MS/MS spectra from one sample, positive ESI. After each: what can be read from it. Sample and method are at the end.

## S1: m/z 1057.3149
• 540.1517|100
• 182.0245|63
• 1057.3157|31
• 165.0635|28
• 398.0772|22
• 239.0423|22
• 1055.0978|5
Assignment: The ion is C46H54N10NaO14S2+. Likely class: Carboxylic acids and derivatives. Observed at 6.0 min.

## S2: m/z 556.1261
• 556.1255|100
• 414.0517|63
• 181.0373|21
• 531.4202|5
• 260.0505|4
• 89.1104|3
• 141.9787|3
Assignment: Likely piperacillin, CCN1CCN(C(=O)NC(C(=O)NC2C(=O)N3C2SC(C)(C)C3C(=O)O)c2ccccc2)C(=O)C1=O or a close isomer (C23H27N5O7S, [M+K]+). Likely class: Carboxylic acids and derivatives. This ion alone may not settle the call. Observed at 6.0 min.
Fragment ions: 556.1255 C23H27KN5O7S+ precursor; 414.0517 C17H12N5O6S+ (C6H15KO lost); 181.0373 C6H10KN2O2+

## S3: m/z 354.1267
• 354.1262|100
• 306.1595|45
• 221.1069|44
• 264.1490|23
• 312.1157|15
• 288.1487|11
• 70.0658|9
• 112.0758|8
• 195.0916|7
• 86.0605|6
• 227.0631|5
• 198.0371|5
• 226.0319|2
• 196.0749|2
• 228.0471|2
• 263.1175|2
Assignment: The ion is C19H20N3O2S+. This scan alone may not settle the call. Observed at 6.0 min.

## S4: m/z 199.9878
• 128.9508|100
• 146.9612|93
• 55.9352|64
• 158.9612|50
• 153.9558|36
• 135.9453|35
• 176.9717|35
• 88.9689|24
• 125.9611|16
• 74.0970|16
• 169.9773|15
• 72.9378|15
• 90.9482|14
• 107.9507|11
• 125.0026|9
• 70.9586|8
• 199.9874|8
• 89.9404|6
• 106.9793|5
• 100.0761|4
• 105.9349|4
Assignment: Likely inorganic or metal-containing ion. Observed at 6.1 min.

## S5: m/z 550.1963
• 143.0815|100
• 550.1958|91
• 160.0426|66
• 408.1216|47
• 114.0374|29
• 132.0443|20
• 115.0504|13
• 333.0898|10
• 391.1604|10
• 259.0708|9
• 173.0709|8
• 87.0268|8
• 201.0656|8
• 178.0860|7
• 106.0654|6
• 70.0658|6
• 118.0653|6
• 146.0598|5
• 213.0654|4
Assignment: Tentatively CCN1CCN(C(=O)NC(C(=O)NC(C(=O)OC)C2NC(C(=O)O)C(C)(C)S2)c2ccccc2)C(=O)C1=O or a related isomer (C24H31N5O8S, [M+H]+). Likely class: Carboxylic acids and derivatives. Observed at 6.1 min.
Possible structures for C24H31N5O8S [M+H]+ (probability): 61% CCN1CCN(C(=O)NC(C(=O)NC(C(=O)OC)C2NC(C(=O)O)C(C)(C)S2)c2ccccc2)C(=O)C1=O; 39% something else
Fragment ions: 550.1958 C24H32N5O8S+ precursor; 391.1604 C22H23N4OS+ (C2H9NO7 lost); 333.0898 C14H15N5O3S+•; 213.0654 C4H13N4O4S+; 178.0860 C10H12NO2+; 173.0709 C10H9N2O+; 160.0426 C6H10NO2S+; 146.0598 C9H8NO+; 143.0815 C6H11N2O2+; 132.0443 C8H6NO+; 118.0653 C8H8N+; 115.0504 C4H7N2O2+; 114.0374 C5H8NS+; 106.0654 C7H8N+; 87.0268 C4H7S+; 70.0658 C4H8N+

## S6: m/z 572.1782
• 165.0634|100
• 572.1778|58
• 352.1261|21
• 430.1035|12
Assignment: Ion C24H31N5NaO8S+, likely [M+Na]+ of C24H31N5O8S; structure open. Likely class: Carboxylic acids and derivatives. Observed at 6.1 min.
Possible structures for C24H31N5O8S [M+Na]+ (probability): 13% CCN1CCN(C(=O)NC(C(=O)NC(C(=O)OC)C2NC(C(=O)O)C(C)(C)S2)c2ccccc2)C(=O)C1=O; 7% CCN1CCN(C(=O)NC(C(=O)NC(C(=O)O)C2SC(C)(C)C(C(=O)O)N2C)c2ccccc2)C(=O)C1=O (in silico); 5% CCN1CCN(C(=O)NC(C(=O)NC(C(=O)O)C2NC(C(=O)OC)C(C)(C)S2)c2ccccc2)C(=O)C1=O (in silico); 75% something else
Fragment ions: 572.1778 C24H31N5NaO8S+ precursor; 165.0634 C6H10N2NaO2+

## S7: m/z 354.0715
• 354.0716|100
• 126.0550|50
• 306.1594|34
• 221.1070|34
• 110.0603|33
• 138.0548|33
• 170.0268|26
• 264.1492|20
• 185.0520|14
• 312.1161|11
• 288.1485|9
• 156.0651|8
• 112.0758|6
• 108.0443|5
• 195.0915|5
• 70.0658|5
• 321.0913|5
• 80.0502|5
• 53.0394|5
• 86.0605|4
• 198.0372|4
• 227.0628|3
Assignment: Tentatively 4'-O-Demethyl pantoprazole sulfide, COc1c(CSc2nc3ccc(OC(F)F)cc3[nH]2)[nH]ccc1=O (C15H13F2N3O3S, [M+H]+). Likely class: Benzimidazoles. Observed at 6.1 min.
Possible structures for C15H13F2N3O3S [M+H]+ (probability): 58% 4'-O-Demethyl pantoprazole sulfide, COc1c(CSc2nc3ccc(OC(F)F)cc3[nH]2)[nH]ccc1=O; 42% something else
Fragment ions: 354.0716 C15H14F2N3O3S+ precursor; 195.0915 C13H11N2+ (C2H3F2NO3S lost); 170.0268 C7H8NO2S+ (C8H6F2N2O lost); 138.0548 C7H8NO2+; 126.0550 C6H8NO2+; 112.0758 C6H10NO+; 110.0603 C6H8NO+; 108.0443 C6H6NO+; 86.0605 C4H8NO+; 70.0658 C4H8N+; 53.0394 C4H5+

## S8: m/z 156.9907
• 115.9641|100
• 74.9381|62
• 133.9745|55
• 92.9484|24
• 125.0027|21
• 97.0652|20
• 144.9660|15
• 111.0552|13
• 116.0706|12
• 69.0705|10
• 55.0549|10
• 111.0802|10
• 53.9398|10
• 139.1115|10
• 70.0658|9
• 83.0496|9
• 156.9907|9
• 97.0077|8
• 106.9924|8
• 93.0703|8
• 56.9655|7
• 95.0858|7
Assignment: Likely inorganic or metal-containing ion. This scan alone may not settle the call. Observed at 6.1 min.

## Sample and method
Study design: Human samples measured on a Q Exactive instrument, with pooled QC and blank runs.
Method: Q Exactive
Run type: pooled QC
Dataset: data grenoble-08-06-2020-blabla
